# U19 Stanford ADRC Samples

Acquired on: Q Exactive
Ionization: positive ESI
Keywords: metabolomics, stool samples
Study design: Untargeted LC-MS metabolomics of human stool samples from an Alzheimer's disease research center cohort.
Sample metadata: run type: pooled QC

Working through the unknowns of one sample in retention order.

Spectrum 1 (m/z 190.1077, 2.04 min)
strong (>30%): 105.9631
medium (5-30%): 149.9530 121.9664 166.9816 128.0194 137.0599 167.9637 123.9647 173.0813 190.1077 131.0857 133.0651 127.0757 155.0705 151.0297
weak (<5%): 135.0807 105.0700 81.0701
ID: Best ion formula, uncertain: C8H16NO4+. Much of the strong signal is not assigned to this ion.

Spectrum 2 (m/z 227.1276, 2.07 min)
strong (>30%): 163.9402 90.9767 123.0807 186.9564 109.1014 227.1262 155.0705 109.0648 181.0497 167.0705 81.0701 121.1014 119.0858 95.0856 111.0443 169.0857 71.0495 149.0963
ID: Best ion formula, uncertain: C12H19O4+. Estimated probability 0.60.
Fragment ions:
  227.1262 = C12H19O4+ precursor
  169.0857 = C9H13O3+ (C3H6O lost)
  167.0705 = C9H11O3+ (C3H8O lost)
  155.0705 = C8H11O3+ (C4H8O lost)
  149.0963 = C10H13O+ (C2H6O3 lost)
  123.0807 = C8H11O+
  121.1014 = C9H13+
  119.0858 = C9H11+
  111.0443 = C6H7O2+
  109.1014 = C8H13+
  109.0648 = C7H9O+
  95.0856 = C7H11+
  81.0701 = C6H9+
  71.0495 = C4H7O+

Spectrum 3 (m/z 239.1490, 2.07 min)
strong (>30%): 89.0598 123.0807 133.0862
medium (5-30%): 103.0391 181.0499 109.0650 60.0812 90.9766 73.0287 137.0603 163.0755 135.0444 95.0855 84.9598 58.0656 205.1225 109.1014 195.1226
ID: Ion C10H23O6+, likely [M+H]+ of C10H22O6; structure open. Estimated probability 0.77.
Fragment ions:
  195.1226 = C8H19O5+ (C2H4O lost)
  137.0603 = C8H9O2+
  133.0862 = C6H13O3+
  123.0807 = C8H11O+
  109.1014 = C8H13+
  109.0650 = C7H9O+
  103.0391 = C4H7O3+
  95.0855 = C7H11+
  89.0598 = C4H9O2+
  73.0287 = C3H5O2+
Candidates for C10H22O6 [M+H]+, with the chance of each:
  pentaethylene glycol, OCCOCCOCCOCCOCCO 0.43
  1,2,5,6-tetramethoxyhexane-3,4-diol, COCC(OC)C(O)C(O)C(COC)OC 0.04
  none of these 0.53

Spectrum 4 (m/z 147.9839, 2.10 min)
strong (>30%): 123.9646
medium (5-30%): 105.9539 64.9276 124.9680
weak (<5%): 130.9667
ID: Likely inorganic or metal-containing ion. Estimated probability 0.80.

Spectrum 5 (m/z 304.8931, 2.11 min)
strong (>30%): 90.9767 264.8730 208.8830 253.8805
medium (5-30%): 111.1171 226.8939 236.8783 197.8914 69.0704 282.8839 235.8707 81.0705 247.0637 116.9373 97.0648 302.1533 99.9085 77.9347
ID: Likely inorganic or metal-containing ion. This scan alone may not settle the call. Estimated probability 0.78.

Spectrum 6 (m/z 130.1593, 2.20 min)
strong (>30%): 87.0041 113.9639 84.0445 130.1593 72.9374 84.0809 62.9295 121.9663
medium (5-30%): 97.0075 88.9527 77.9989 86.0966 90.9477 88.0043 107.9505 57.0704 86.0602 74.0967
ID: Best ion formula, uncertain: C8H20N+. This scan alone may not settle the call. Much of the strong signal is not assigned to this ion.

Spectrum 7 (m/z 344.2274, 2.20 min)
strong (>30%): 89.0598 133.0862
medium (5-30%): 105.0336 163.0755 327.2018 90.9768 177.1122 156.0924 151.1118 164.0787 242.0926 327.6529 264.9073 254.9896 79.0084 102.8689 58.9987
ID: Likely heptaethylene glycol, OCCOCCOCCOCCOCCOCCOCCO (C14H30O8, [M+NH4]+). Likely class: Organooxygen compounds. Estimated probability 0.84.
Fragment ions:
  327.2018 = C14H31O8+ (NH3 lost)
  177.1122 = C8H17O4+ from *CCOCCOCCOCCO
  163.0755 = C10H11O2+
  151.1118 = C10H15O+
  133.0862 = C6H13O3+ from *CCOCCOCCO
  105.0336 = C7H5O+
  89.0598 = C4H9O2+ from *CCOCCO
Candidates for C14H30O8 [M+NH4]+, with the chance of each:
  heptaethylene glycol, OCCOCCOCCOCCOCCOCCOCCO 0.84
  none of these 0.16

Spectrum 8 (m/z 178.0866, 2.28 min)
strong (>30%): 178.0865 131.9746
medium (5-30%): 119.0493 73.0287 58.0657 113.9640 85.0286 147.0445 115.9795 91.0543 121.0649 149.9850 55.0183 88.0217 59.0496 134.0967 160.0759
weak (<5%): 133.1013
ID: Best ion formula, uncertain: C10H12NO2+. This scan alone may not settle the call. Estimated probability 0.87.
Fragment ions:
  178.0865 = C10H12NO2+ precursor
  160.0759 = C10H10NO+ (H2O lost)
  147.0445 = C9H7O2+ (CH5N lost)
  134.0967 = C9H12N+ (CO2 lost)
  121.0649 = C8H9O+ (C2H3NO lost)
  119.0493 = C8H7O+ (C2H5NO lost)
  91.0543 = C7H7+ (C3H5NO2 lost)
  85.0286 = C4H5O2+ (C6H7N lost)
  73.0287 = C3H5O2+
  59.0496 = C3H7O+
  58.0657 = C3H8N+
  55.0183 = C3H3O+

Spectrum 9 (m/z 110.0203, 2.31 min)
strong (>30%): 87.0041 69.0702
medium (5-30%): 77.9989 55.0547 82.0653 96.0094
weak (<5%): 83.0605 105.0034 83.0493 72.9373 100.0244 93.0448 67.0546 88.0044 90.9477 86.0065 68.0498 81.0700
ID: Probably not a sample metabolite as such: magnesium adduct ion, MgC2H4N3O+. This scan alone may not settle the call. Estimated probability 0.89.

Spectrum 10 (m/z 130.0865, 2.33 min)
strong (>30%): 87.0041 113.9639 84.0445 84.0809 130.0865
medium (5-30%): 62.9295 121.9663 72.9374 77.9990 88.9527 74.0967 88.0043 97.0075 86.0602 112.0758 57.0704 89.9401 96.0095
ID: Ion C6H12NO2+, likely [M+H]+ of C6H11NO2; structure open. Much of the strong signal is not assigned to this ion.

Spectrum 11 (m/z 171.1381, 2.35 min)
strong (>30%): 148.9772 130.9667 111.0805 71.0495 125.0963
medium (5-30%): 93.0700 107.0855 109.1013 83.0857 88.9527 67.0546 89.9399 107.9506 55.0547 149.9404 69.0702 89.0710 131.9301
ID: Ion C10H19O2+, likely [M+H]+ of C10H18O2; structure open. Much of the strong signal is not assigned to this ion.

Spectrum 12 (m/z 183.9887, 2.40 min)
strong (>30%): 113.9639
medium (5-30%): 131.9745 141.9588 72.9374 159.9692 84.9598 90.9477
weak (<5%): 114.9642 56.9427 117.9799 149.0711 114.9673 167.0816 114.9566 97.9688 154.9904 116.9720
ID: Likely inorganic or metal-containing ion. Estimated probability 0.80.

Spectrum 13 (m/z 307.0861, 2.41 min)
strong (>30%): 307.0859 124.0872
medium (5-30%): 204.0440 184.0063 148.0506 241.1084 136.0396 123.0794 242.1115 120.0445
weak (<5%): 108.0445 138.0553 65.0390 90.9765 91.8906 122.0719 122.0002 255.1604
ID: Likely Cc1cc(C)nc(NS(=O)(=O)c2ccc(NC=O)cc2)n1 (C13H14N4O3S, [M+H]+). Likely class: Benzene and substituted derivatives. Estimated probability 0.72.
Fragment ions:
  307.0859 = C13H15N4O3S+ precursor
  241.1084 = C13H13N4O+ (H2O2S lost)
  204.0440 = C6H10N3O3S+
  184.0063 = C7H6NO3S+ from *S(=O)(=O)c1ccc(NC=O)cc1
  148.0506 = C7H6N3O+
  138.0553 = C7H8NO2+
  136.0396 = C7H6NO2+
  124.0872 = C6H10N3+ from *Nc1nc(C)cc(C)n1
  123.0794 = C6H9N3+•
  122.0719 = C6H8N3+ from *Nc1nc(C)cc(C)n1
  120.0445 = C7H6NO+ from *c1ccc(NC=O)cc1
  108.0445 = C6H6NO+
  65.0390 = C5H5+
Candidates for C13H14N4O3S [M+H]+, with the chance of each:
  Cc1cc(C)nc(NS(=O)(=O)c2ccc(NC=O)cc2)n1 0.72
  none of these 0.28

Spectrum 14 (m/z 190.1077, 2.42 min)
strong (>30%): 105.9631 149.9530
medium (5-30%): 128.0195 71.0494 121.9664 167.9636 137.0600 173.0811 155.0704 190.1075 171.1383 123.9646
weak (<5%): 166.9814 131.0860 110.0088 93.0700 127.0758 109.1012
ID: Best ion formula, uncertain: C8H16NO4+. Much of the strong signal is not assigned to this ion.

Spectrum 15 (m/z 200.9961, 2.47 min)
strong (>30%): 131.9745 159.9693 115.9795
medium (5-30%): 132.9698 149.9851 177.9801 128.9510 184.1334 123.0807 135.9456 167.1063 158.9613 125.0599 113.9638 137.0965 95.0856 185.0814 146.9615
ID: Likely inorganic or metal-containing ion. Estimated probability 0.80.

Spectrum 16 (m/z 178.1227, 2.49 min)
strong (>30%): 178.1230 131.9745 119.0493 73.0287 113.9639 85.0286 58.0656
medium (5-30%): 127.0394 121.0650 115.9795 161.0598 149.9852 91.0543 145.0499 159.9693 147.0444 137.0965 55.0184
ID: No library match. No formula scored well. Mass differences fit C3H9N to 119.0493. Small ions: 137.0965 C9H13O+, 121.0650 C8H9O+, 91.0543 C7H7+, 58.0656 C3H8N+, 55.0184 C3H3O+. Commonly read as 91.0543 (benzyl or tropylium), though other structures fit.

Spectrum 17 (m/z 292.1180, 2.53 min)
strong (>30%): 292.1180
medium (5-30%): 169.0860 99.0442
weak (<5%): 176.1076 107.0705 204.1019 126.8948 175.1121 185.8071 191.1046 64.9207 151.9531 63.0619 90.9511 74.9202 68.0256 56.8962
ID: Best ion formula, uncertain: C15H18NO5+. Estimated probability 0.66.
Fragment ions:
  292.1180 = C15H18NO5+ precursor
  204.1019 = C12H14NO2+ (C3H4O3 lost)
  176.1076 = C11H14NO+
  175.1121 = C12H15O+
  169.0860 = C9H13O3+
  107.0705 = C4H11O3+
  99.0442 = C5H7O2+

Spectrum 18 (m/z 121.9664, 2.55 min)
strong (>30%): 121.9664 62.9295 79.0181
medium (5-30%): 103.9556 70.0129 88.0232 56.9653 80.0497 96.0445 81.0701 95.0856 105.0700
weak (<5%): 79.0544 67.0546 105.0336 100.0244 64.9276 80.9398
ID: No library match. No formula scored well. Mass differences fit H2O to 103.9556.

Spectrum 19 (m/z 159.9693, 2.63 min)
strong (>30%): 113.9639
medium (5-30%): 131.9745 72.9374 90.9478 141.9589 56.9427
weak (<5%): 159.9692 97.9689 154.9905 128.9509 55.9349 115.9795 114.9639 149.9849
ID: Likely inorganic or metal-containing ion. Estimated probability 0.80.

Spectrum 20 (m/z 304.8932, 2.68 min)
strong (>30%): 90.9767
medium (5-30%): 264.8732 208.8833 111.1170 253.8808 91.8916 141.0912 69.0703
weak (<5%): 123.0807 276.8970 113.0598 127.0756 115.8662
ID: Likely inorganic or metal-containing ion. Estimated probability 0.80.

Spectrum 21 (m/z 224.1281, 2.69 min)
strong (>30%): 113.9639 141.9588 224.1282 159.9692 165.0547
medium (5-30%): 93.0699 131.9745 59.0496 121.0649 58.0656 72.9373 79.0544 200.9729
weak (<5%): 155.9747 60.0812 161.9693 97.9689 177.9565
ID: Composition C12H18NO3+; not identified further. This scan alone may not settle the call. Much of the strong signal is not assigned to this ion.

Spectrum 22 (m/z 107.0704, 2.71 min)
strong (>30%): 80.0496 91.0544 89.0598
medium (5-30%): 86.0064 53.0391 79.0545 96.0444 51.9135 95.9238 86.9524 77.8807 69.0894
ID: Composition C4H11O3+; not identified further. This scan alone may not settle the call. Much of the strong signal is not assigned to this ion.

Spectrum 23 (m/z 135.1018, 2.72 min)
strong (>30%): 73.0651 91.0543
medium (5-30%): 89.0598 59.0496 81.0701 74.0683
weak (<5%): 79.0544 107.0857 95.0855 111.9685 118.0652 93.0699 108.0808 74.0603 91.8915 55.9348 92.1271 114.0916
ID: Likely 2-(2-Ethoxyethoxy)ethanol, CCOCCOCCO (C6H14O3, [M+H]+). Likely class: Organooxygen compounds. This scan alone may not settle the call. Estimated probability 0.78.
Fragment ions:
  89.0598 = C4H9O2+ (C2H6O lost)
  81.0701 = C6H9+ (3 H2O lost)
  73.0651 = C4H9O+ from *CCOCC
  59.0496 = C3H7O+ (C3H8O2 lost)
Candidates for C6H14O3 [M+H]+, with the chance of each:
  2-(2-Ethoxyethoxy)ethanol, CCOCCOCCO 0.78
  none of these 0.22

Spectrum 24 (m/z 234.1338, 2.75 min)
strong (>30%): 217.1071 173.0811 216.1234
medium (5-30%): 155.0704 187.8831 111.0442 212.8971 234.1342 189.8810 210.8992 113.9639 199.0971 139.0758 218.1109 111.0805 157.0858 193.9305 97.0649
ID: Composition C10H20NO5+; not identified further. This scan alone may not settle the call. Estimated probability 0.98.
Fragment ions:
  234.1342 = C10H20NO5+ precursor
  217.1071 = C10H17O5+ (NH3 lost)
  216.1234 = C10H18NO4+ (H2O lost)
  199.0971 = C10H15O4+ (H2O + NH3 lost)
  173.0811 = C8H13O4+ (C2H7NO lost)
  157.0858 = C8H13O3+ (C2H7NO2 lost)
  155.0704 = C8H11O3+ (C2H9NO2 lost)
  139.0758 = C8H11O2+ (C2H9NO3 lost)
  111.0805 = C7H11O+
  111.0442 = C6H7O2+
  97.0649 = C6H9O+

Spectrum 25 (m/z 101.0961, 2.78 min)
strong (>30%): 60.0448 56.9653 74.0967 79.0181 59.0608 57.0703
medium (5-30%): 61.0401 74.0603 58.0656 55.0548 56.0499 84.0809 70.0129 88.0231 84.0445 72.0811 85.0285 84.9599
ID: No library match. No formula scored well. Mass differences fit C2H6O to 55.0548. Small ions: 72.0811 C4H10N+, 59.0608 C2H7N2+, 58.0656 C3H8N+, 57.0703 C4H9+, 56.0499 C3H6N+, 55.0548 C4H7+.
